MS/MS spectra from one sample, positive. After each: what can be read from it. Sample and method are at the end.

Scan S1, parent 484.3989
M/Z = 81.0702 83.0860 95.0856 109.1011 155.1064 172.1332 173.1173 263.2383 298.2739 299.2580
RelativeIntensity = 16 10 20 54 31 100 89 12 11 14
ion = [C6H9+] [C6H11+] [C7H11+] [C8H13+] [C9H15O2+] [C9H18NO2+] [C9H17O3+] - [C18H36NO2+ (loss of C10H18O3)] [C18H35O3+ (loss of C10H19NO2)]
Call: Ion C28H54NO5+, likely [M+H]+ of C28H53NO5; structure open. It comes off at 693 s.

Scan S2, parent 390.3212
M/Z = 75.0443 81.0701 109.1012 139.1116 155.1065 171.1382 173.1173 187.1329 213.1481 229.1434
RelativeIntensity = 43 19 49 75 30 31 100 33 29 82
ion = [C3H7O2+] [C6H9+] [C8H13+] [C9H15O+] [C9H15O2+] [C10H19O2+] [C9H17O3+] [C10H19O3+] [C12H21O3+ (loss of C9H23NO2)] -
Call: Ion formula probably C21H44NO5+. It comes off at 679 s.

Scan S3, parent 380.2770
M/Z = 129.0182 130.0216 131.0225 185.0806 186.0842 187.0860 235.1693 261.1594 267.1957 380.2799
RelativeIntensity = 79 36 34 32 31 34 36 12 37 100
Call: Small ions: 129.0182 C5H5O4+. Formula: undetermined. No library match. It comes off at 633 s.

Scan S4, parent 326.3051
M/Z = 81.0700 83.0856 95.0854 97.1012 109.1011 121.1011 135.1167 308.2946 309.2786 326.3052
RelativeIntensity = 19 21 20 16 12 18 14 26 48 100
ion = [C6H9+] [C6H11+] [C7H11+] [C7H13+] [C8H13+] [C9H13+] [C10H15+ (loss of C10H25NO2)] [C20H38NO+ (loss of H2O)] [C20H37O2+ (loss of NH3)] [C20H40NO2+ (precursor)]
Call: A weak lead: NAE 18:1, C20H39NO2, [M+H]+. It comes off at 665 s.

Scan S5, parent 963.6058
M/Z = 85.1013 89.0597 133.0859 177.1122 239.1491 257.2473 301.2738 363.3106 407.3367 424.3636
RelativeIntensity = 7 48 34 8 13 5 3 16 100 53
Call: Small ions: 133.0859 C6H13O3+, 89.0597 C4H9O2+, 85.1013 C6H13+. Commonly read as 133.0859 (polyethylene glycol unit), 89.0597 (polyethylene glycol unit), though other structures fit. Formula: undetermined. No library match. It comes off at 687 s.

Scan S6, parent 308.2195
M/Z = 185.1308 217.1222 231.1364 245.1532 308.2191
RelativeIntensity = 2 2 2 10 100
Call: Composition C16H31NNaO3+; not identified further. Another ion of the same compound would help confirm this. It comes off at 558 s.

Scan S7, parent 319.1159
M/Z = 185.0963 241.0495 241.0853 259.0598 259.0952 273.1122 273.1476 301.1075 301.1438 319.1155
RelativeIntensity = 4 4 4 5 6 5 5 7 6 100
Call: Precursor loses C2H4O2 to 259.0952. Formula: undetermined. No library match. It comes off at 302 s.

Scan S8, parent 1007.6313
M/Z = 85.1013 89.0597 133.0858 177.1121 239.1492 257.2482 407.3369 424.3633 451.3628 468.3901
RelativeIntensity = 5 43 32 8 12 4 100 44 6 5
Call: Small ions: 133.0858 C6H13O3+, 89.0597 C4H9O2+. Commonly read as 133.0858 (polyethylene glycol unit), 89.0597 (polyethylene glycol unit), though other structures fit. Formula: undetermined. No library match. It comes off at 692 s.

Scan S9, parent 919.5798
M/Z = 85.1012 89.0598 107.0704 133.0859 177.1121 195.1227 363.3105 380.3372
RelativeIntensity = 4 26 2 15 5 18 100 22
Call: Small ions: 133.0859 C6H13O3+, 89.0598 C4H9O2+. Commonly read as 89.0598 (polyethylene glycol unit), though other structures fit. Formula: undetermined. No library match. It comes off at 683 s.

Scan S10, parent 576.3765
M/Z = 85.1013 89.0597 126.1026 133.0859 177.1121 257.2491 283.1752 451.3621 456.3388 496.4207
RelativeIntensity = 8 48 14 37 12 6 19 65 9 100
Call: Precursor loses SO3 to 496.4207. Small ions: 133.0859 C6H13O3+, 126.1026 C6H12N3+, 89.0597 C4H9O2+, 85.1013 C6H13+. Commonly read as 133.0859 (polyethylene glycol unit), 89.0597 (polyethylene glycol unit), though other structures fit. Formula: undetermined. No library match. It comes off at 697 s.

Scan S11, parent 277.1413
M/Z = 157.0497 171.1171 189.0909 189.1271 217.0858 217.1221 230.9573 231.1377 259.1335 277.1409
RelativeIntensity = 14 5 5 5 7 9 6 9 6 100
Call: Small ions: 157.0497 C7H9O4+. Formula: undetermined. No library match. It comes off at 421 s.

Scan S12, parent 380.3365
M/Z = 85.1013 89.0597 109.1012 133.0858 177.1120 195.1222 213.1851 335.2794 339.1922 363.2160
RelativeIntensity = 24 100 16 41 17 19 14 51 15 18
ion = [C6H13+] - [C8H13+] - - [C8H19O5+ (loss of C12H27N)] - [C18H39O5+ (loss of C2H7N)] - -
Call: [M+NH4]+ of C20H42O5; probably 3,6,9,12-Tetraoxatetracosan-1-ol, CCCCCCCCCCCCOCCOCCOCCOCCO or a near isomer. Class: Organooxygen compounds. It comes off at 624 s.
Ranked candidates for C20H42O5 [M+NH4]+: 3,6,9,12-Tetraoxatetracosan-1-ol, CCCCCCCCCCCCOCCOCCOCCOCCO: 27% | none of these: 73%

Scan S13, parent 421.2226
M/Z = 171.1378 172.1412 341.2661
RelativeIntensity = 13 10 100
ion = [C10H19O2+] - [C18H38NaO4+ (loss of SO3)]
Call: Ion formula probably C18H38NaO7S+. Class: Organic sulfuric acids and derivatives. It comes off at 669 s.
Ranked candidates for C18H38O7S [M+Na]+: 2-[2-(2-dodecoxyethoxy)ethoxy]ethyl hydrogen sulfate, CCCCCCCCCCCCOCCOCCOCCOS(=O)(=O)O: 44% | none of these: 56%

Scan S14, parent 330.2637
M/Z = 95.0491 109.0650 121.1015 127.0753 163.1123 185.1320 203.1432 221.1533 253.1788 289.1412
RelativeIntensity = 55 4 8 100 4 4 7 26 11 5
ion = [C6H7O+] [C7H9O+] [C9H13+] [C7H11O2+] [C11H15O+ (loss of C7H21NO3)] - - - [C15H25O3+ (loss of C3H11NO)] -
Call: Ion formula probably C18H36NO4+. It comes off at 534 s.

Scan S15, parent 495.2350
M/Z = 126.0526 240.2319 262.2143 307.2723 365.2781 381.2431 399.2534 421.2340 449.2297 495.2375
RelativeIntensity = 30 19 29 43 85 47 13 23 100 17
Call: Precursor loses CH2O2 to 449.2297, C2H2O3 to 421.2340. Formula: undetermined. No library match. It comes off at 515 s.

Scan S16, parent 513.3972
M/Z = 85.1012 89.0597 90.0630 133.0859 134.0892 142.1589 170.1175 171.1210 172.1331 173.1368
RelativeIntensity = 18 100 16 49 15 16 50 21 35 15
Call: Ion C29H54NO6+, likely [M+H]+ of C29H53NO6; structure open. The selected precursor is its M+1 isotope peak. It comes off at 652 s.

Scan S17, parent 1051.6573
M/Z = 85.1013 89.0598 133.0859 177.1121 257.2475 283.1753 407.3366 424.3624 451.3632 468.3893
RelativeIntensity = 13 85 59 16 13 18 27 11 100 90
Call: Small ions: 133.0859 C6H13O3+, 89.0598 C4H9O2+, 85.1013 C6H13+. Commonly read as 133.0859 (polyethylene glycol unit), 89.0598 (polyethylene glycol unit), though other structures fit. Formula: undetermined. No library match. It comes off at 692 s.

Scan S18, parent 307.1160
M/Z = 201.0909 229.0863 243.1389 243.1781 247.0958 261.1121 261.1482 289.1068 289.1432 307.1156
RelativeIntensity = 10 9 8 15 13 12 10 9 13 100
ion = [C13H13O2+ (loss of CH7NaO4)] [C14H13O3+ (loss of H7NaO3)] - - [C14H15O4+ (loss of H5NaO2)] - - - - [C14H20NaO6+ (precursor)]
Call: Ion formula probably C14H20NaO6+. Another ion of the same compound would help confirm this. It comes off at 324 s.

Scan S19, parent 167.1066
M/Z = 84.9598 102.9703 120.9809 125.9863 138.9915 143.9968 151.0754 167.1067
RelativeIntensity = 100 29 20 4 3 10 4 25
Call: Ion formula probably C10H15O2+. Much of the strong signal is not assigned to this ion. It comes off at 537 s.

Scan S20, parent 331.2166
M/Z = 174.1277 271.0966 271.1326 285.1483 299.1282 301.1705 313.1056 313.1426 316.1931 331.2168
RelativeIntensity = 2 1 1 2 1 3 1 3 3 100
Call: Ion C23H27N2+, likely [M+H]+ of C23H26N2; structure open. It comes off at 410 s.

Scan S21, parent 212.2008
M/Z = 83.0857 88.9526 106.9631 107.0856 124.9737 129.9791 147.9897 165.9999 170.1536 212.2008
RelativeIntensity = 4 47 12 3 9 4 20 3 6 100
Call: Ion formula probably C13H26NO+. It comes off at 559 s.

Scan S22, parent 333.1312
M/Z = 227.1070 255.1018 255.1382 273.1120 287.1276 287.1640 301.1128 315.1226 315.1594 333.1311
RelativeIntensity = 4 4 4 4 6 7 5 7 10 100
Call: Formula: undetermined. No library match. It comes off at 388 s.

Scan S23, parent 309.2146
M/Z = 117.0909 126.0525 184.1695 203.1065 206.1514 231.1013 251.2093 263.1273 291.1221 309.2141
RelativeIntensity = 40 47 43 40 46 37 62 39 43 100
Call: Ion formula probably C15H30N2NaO3+. A better scan would help confirm this. It comes off at 333 s.

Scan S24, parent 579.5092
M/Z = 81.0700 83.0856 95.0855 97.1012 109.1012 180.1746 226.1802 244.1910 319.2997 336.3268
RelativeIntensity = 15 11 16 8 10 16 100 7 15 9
ion = [C6H9+] [C6H11+] [C7H11+] [C7H13+] [C8H13+] [C12H22N+] [C13H24NO2+] [C13H26NO3+] [C22H39O+] [C22H42NO+]
Call: Ion formula probably C35H67N2O4+. Another ion of the same compound would help confirm this. It comes off at 675 s.

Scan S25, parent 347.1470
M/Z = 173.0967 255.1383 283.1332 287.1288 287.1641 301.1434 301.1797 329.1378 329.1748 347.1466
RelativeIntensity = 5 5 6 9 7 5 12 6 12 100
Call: Precursor loses H2O to 329.1378. Formula: undetermined. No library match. It comes off at 469 s.

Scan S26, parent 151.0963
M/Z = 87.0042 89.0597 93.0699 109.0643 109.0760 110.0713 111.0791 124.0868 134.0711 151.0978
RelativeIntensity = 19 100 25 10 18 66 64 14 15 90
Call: Ion formula probably C6H15O4+. The call may need more than this one scan. It comes off at 656 s.

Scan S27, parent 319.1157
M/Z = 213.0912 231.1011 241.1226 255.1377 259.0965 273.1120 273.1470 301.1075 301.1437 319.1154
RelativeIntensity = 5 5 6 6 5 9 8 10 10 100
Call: Ion formula probably C15H20NaO6+. Another ion of the same compound would help confirm this. It comes off at 344 s.

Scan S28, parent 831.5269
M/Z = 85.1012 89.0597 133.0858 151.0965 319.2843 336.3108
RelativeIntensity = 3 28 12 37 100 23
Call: Small ions: 151.0965 C6H15O4+, 133.0858 C6H13O3+, 89.0597 C4H9O2+. Commonly read as 89.0597 (polyethylene glycol unit), though other structures fit. Formula: undetermined. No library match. It comes off at 671 s.

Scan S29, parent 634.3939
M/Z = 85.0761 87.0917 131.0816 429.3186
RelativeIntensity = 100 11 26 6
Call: Small ions: 131.0816 C5H11N2O2+, 87.0917 C4H11N2+, 85.0761 C4H9N2+. Formula: undetermined. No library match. It comes off at 690 s.

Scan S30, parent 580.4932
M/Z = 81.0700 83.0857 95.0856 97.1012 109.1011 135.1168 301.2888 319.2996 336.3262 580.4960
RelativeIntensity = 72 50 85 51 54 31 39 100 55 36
ion = [C6H9+] [C6H11+] [C7H11+] [C7H13+] [C8H13+] [C10H15+] [C22H37+] [C22H39O+] [C22H42NO+] [C35H66NO5+ (precursor)]
Call: Ion formula probably C35H66NO5+. It comes off at 688 s.

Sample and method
Source given for the study: environmental samples
Acquired on: Q Exactive
Study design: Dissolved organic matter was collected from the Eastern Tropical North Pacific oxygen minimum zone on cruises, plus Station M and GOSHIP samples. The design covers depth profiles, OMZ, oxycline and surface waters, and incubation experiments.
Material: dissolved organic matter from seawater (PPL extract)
Extract: solid phase extraction (PPL), methanol
Method: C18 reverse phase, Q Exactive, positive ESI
Project: Lab ETNP 2017 and 2018
